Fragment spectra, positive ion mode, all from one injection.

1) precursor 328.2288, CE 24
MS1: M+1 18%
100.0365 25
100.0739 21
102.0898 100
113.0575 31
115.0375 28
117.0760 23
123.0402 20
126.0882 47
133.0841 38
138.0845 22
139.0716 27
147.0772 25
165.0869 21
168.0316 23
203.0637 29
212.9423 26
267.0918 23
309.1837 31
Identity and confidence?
Fragments with one fitting formula: 115.0375 C5H7O3+. No formula scored well. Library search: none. Retention time: 5.2 min.

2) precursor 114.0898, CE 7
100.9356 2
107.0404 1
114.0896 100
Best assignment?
The ion is C6H12NO+. Possibly formed in the source. The spectrum may be mixed. Retention time: 4.3 min.

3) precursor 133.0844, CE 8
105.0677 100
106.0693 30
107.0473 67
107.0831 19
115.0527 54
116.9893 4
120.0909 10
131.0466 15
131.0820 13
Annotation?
Best ion formula, uncertain: C6H13O3+. Possibly formed in the source. Much of the strong signal is not assigned to this ion. Retention time: 5.2 min.

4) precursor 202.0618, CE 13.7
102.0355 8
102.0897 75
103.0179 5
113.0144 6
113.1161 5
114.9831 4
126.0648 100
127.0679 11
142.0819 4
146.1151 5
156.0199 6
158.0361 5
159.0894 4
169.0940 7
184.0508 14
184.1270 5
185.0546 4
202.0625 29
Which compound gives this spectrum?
Fragments with one fitting formula: 126.0648 C5H8N3O+. No formula scored well. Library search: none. The spectrum may be mixed. Retention time: 4.5 min.

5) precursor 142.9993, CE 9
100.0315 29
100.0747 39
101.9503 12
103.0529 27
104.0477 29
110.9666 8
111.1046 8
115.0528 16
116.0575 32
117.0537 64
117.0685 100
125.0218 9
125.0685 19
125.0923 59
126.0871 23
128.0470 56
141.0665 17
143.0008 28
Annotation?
No formula scored well. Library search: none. Retention time: 4.1 min.

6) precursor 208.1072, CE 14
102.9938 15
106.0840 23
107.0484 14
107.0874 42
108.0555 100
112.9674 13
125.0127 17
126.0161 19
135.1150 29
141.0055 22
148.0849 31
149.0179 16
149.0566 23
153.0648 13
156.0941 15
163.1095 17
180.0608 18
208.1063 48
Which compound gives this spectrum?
Fragments with one fitting formula: 148.0849 C8H10N3+, 135.1150 C10H15+, 107.0484 C7H7O+. No formula scored well. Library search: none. Retention time: 4.8 min.

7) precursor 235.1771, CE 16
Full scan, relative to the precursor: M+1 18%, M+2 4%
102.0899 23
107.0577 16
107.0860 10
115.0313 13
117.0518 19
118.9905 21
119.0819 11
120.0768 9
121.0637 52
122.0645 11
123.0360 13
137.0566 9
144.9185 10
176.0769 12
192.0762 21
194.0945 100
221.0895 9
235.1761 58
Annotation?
No formula scored well. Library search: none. Retention time: 4.6 min.

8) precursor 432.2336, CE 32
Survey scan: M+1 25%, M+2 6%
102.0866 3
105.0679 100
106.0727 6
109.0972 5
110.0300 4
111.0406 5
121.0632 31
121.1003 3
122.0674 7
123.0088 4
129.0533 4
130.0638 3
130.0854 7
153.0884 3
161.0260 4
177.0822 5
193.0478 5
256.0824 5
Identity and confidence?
Best ion formula, uncertain: C24H34NO6+. This spectrum alone may not be enough to confirm it. Much of the strong signal is not assigned to this ion. Retention time: 5.3 min.

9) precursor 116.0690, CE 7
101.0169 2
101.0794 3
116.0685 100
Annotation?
The ion is C5H10NO2+. Possibly formed in the source. Retention time: 4.1 min.

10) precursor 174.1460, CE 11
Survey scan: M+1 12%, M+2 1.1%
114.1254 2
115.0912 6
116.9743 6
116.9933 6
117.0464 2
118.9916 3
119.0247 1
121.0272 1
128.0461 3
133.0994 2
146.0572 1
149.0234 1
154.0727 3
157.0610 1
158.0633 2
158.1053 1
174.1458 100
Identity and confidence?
Precursor loses C2H4O2 to 114.1254. No formula scored well. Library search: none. Retention time: 4.9 min.

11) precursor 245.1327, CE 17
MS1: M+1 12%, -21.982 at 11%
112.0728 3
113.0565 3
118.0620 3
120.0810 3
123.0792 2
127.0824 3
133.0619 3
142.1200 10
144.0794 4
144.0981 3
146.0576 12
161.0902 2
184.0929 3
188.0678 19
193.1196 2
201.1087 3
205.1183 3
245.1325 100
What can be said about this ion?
No formula scored well. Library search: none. Retention time: 4.5 min.

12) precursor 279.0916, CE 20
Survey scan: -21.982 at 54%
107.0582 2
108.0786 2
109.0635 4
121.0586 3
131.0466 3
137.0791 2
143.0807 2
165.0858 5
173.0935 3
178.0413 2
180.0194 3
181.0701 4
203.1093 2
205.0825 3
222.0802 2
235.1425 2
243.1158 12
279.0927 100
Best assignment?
Precursor loses HCl to 243.1158. No formula scored well. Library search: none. Retention time: 4.9 min.

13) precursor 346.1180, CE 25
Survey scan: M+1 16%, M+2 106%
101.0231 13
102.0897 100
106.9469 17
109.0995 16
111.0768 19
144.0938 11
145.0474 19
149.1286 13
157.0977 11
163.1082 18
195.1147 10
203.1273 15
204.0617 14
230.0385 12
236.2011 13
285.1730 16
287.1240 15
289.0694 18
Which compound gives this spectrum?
Fragments with one fitting formula: 109.0995 C8H13+, 101.0231 C4H5O3+. No formula scored well. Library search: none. Retention time: 5.1 min.

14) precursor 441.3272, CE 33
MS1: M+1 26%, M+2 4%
101.0688 1
102.0900 100 C5H12NO+
103.0939 7
108.9437 4
111.0767 1
119.0338 1
123.1139 9
124.1162 3
128.1058 12 C7H14NO+
129.1089 2
140.1422 15 C9H18N+
141.1458 2
258.1630 2
259.1715 2
311.0484 2
380.2772 1
381.2684 1
441.3288 2 C24H45N2O5+ (precursor)
Which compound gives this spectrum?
C24H45N2O5+; most likely C24H44N2O5 as [M+H]+. No structure assigned. Likely class: Piperidines. A better scan would help confirm this. Confidence 0.87. Retention time: 5.3 min.
Chance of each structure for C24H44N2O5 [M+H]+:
- CC1(C)CC(OC(=O)CCC(=O)OC2CC(C)(C)N(CCO)C(C)(C)C2)CC(C)(C)N1 (in silico) 0.10
- none of these 0.90

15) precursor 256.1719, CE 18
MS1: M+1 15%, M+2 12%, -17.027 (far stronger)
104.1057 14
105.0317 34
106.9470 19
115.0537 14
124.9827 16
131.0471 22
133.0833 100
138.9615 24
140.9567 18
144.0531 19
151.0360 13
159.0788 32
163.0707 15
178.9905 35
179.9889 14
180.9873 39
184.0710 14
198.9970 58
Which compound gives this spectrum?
Fragments with one fitting formula: 104.1057 C5H14NO+. No formula scored well. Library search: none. Retention time: 4.6 min.

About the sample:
Organism: Homo sapiens
MS platform: Agilent 6550 QTOF
Sample: method: RPLC positive mode; material: follicular fluid; sample source: Follicular fluid; fertility status: Control
Dataset: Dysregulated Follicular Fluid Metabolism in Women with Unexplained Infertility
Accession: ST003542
